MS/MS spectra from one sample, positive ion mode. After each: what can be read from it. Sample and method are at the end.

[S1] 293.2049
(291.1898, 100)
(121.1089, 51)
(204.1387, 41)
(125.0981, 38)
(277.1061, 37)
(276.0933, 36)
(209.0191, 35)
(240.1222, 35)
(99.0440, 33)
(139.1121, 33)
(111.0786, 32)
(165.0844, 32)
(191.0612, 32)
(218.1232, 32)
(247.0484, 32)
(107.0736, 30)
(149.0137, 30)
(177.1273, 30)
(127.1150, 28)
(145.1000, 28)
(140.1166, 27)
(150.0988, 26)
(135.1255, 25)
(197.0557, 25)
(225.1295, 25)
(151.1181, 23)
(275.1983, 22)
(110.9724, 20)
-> Unknown. Elutes at 5.7 min.

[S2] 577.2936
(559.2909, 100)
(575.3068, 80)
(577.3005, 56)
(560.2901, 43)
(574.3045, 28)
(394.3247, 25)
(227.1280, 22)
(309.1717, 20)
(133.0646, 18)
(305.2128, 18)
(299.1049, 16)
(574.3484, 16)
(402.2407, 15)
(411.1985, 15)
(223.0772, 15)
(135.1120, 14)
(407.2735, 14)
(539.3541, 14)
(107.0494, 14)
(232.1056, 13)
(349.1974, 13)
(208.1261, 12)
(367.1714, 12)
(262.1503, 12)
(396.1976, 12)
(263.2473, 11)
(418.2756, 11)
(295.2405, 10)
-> Small ions: 135.1120 C5H15N2O2+, 107.0494 C7H7O+. Elutes at 5.7 min.

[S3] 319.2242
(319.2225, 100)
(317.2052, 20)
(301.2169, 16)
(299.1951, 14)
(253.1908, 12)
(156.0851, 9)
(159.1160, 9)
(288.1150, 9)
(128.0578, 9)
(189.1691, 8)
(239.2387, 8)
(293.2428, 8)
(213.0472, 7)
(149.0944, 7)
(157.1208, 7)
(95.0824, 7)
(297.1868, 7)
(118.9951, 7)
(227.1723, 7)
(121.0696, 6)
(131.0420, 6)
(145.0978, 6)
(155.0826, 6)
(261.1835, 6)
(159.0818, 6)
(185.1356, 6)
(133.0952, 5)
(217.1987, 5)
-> Tentative composition C18H32NaO3+. Elutes at 5.7 min.

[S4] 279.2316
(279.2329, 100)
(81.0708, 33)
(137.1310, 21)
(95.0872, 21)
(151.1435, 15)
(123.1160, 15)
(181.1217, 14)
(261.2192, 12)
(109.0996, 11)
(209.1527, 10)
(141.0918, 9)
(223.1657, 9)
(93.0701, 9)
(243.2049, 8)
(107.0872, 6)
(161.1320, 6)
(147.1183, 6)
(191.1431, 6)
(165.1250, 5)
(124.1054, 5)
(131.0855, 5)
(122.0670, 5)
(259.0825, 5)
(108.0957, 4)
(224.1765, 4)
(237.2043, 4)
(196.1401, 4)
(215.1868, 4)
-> The ion is C18H31O2+. Elutes at 5.7 min.

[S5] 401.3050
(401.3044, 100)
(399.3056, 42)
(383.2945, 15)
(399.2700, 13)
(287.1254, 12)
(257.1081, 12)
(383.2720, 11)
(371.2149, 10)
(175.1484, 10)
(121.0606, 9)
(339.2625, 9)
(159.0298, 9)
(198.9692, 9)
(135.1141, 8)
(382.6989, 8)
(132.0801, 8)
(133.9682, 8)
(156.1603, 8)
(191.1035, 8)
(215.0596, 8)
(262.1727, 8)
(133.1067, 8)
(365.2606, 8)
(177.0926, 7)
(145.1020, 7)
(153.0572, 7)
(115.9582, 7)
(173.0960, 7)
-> Tentative composition C26H41O3+. Elutes at 5.7 min.

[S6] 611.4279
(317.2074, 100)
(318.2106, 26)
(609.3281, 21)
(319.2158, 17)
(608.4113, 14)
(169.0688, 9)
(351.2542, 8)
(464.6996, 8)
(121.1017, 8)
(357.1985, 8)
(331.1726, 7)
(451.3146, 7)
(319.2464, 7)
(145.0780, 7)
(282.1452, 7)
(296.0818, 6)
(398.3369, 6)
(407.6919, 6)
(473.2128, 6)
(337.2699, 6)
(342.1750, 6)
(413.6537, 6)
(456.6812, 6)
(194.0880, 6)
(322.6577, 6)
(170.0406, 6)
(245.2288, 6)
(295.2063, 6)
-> C36H60NaO6+; most likely C18H30O3 as [2M+Na]+. No structure assigned. Another ion of the same compound would help confirm this. Confidence 0.89. Elutes at 5.9 min.
Fragment ions: m/z 337.2699 C19H38NaO3+; m/z 319.2464 C17H35O5+; m/z 317.2074 C18H30NaO3+; m/z 295.2063 C21H27O+; m/z 121.1017 C9H13+

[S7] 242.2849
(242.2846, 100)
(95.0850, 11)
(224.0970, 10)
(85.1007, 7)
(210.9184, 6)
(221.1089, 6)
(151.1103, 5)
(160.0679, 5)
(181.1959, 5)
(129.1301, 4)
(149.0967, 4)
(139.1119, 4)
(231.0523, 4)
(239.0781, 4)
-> Tentative composition C16H36N+. Elutes at 5.9 min.

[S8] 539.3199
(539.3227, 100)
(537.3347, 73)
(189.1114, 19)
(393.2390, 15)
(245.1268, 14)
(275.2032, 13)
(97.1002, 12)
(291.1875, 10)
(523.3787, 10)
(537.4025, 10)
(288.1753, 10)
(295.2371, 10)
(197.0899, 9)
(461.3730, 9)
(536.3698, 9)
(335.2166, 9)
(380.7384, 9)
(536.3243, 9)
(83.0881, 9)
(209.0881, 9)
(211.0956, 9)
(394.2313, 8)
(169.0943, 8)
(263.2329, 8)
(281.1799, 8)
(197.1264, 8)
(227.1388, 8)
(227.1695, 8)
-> Tentative composition C26H49N2NaO6P+. Another ion of the same compound would help confirm this. Elutes at 5.9 min.

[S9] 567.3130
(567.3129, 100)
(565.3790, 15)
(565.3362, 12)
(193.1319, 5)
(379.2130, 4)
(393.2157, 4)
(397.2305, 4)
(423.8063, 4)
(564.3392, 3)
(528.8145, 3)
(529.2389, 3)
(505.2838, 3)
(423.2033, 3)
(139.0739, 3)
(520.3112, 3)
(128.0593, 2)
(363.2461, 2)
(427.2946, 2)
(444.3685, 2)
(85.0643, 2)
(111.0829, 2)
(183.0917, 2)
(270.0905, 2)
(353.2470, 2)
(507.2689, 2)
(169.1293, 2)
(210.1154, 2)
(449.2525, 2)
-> The ion is C28H48NaO10+. Another ion of the same compound would help confirm this. Elutes at 6.0 min.

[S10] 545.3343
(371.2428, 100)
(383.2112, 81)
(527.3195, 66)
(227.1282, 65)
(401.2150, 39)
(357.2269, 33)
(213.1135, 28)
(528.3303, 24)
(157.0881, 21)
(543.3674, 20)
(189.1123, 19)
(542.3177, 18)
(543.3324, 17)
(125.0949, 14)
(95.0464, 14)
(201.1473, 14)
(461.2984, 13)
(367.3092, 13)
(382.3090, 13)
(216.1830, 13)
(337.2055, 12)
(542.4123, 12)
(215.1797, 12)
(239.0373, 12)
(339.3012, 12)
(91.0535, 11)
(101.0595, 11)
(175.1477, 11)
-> Tentative composition C28H49O10+. Elutes at 6.0 min.
Fragment ions: m/z 528.3303 C28H48O9+•; m/z 527.3195 C28H47O9+ (loss of H2O); m/z 401.2150 C20H33O8+; m/z 371.2428 C20H35O6+; m/z 357.2269 C19H33O6+; m/z 227.1282 C12H19O4+; m/z 215.1797 C16H23+; m/z 201.1473 C11H21O3+; m/z 189.1123 C9H17O4+; m/z 175.1477 C13H19+; m/z 101.0595 C5H9O2+; m/z 91.0535 C7H7+

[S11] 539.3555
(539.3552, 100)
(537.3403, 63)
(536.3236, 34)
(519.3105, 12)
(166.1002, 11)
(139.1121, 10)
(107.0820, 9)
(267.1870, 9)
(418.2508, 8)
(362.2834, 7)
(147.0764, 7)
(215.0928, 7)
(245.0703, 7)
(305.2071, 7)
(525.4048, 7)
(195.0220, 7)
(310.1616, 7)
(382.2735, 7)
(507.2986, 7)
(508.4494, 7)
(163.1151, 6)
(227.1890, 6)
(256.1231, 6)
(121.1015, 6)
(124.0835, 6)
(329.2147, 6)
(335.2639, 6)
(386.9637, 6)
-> Small ions: 147.0764 C5H11N2O3+, 139.1121 C9H15O+, 121.1015 C9H13+. Elutes at 6.0 min.

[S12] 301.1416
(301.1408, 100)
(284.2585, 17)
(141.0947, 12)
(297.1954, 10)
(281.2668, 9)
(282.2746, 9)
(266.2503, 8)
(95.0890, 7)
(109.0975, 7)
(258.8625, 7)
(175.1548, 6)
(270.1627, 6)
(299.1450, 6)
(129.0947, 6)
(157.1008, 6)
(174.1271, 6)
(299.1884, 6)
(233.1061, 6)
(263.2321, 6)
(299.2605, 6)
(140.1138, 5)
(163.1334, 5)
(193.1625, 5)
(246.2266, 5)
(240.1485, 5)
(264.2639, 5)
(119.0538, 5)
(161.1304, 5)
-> Tentative composition C16H22NaO4+. This scan alone may not settle the call. Elutes at 6.0 min.

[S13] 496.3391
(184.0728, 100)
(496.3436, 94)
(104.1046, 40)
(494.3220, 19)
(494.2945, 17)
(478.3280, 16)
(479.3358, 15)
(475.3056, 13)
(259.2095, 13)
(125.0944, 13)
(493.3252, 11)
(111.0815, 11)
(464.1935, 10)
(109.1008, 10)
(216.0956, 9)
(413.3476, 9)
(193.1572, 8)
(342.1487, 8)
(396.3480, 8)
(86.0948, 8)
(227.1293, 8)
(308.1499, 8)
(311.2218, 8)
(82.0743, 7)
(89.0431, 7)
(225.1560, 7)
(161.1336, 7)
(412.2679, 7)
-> Mass differences fit H2O to 478.3280. Small ions: 109.1008 C8H13+. Elutes at 6.1 min.

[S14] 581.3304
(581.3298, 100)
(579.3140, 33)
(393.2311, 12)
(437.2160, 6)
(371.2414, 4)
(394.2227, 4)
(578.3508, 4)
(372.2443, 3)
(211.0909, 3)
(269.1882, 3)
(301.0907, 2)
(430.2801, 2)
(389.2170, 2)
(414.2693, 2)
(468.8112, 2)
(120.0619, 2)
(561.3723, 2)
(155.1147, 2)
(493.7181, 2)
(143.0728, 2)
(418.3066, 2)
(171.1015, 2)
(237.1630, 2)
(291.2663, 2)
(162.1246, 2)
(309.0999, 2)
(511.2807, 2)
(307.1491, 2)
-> The ion is C29H50NaO10+. This scan alone may not settle the call. Elutes at 6.1 min.

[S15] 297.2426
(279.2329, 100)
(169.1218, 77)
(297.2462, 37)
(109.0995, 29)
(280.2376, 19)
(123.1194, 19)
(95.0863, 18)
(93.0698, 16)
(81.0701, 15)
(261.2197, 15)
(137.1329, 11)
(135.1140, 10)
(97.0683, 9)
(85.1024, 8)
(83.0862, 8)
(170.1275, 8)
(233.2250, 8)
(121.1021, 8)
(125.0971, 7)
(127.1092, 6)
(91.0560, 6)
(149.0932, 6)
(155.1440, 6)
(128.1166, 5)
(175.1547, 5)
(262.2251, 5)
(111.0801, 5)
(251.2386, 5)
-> The ion is C18H33O3+. This scan alone may not settle the call. Elutes at 6.1 min.

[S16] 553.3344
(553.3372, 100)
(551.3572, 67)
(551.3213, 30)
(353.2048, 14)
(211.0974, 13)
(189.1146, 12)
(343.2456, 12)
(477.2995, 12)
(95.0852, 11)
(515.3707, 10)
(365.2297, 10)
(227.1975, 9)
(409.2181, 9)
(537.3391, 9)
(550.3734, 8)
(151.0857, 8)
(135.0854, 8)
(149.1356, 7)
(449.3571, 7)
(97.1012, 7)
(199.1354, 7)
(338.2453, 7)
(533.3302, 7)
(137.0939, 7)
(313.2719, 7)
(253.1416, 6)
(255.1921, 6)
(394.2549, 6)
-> Tentative composition C30H49O9+. This scan alone may not settle the call. Elutes at 6.1 min.

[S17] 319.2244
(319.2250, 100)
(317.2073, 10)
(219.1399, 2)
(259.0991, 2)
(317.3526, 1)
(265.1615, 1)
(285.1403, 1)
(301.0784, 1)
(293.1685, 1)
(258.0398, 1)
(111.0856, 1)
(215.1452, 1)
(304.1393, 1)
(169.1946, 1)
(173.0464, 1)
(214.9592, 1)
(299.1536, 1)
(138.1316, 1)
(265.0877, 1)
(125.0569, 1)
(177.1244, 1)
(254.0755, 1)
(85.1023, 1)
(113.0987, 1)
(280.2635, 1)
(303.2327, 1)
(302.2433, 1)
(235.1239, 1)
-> The ion is C18H32NaO3+. Another ion of the same compound would help confirm this. Elutes at 6.2 min.

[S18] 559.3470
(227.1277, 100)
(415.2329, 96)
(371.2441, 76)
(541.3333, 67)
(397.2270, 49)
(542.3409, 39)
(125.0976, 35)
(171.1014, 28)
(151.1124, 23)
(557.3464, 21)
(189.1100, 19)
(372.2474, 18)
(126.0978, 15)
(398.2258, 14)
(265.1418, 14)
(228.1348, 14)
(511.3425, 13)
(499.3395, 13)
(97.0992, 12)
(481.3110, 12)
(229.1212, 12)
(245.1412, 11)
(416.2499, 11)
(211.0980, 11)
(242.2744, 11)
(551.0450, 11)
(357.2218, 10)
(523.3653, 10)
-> Tentative composition C29H51O10+. This scan alone may not settle the call. Elutes at 6.2 min.

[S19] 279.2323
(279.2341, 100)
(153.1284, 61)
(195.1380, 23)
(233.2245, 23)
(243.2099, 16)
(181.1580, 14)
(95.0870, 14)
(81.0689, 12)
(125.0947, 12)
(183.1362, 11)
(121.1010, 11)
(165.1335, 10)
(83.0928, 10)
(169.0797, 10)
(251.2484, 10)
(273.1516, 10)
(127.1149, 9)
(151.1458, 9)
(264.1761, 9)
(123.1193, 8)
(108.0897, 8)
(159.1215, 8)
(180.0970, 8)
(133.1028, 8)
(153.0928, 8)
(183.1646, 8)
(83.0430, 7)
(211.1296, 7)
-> Mass differences fit 2 H2O to 243.2099. Small ions: 121.1010 C9H13+. Elutes at 6.2 min.
